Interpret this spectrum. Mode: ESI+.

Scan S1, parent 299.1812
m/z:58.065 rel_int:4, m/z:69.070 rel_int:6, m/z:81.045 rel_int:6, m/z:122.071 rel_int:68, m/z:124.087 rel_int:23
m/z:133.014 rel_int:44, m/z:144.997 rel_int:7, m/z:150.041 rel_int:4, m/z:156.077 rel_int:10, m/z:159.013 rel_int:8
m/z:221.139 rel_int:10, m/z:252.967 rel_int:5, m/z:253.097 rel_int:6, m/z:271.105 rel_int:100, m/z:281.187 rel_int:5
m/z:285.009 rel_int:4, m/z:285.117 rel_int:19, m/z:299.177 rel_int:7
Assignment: Ion formula C11H27N2O7+; adduct and structure open. Another ion of the same compound would help confirm this. RT 610 s.

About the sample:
Mass spectrometer: Q Exactive HF
Study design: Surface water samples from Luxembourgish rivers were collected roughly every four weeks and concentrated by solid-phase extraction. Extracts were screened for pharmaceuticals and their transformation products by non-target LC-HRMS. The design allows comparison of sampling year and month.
Setting: river, Luxembourg monitoring
Material: river surface water
Extract: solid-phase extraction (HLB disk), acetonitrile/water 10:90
Method: LC-HRMS Q Exactive HF, positive mode
Project: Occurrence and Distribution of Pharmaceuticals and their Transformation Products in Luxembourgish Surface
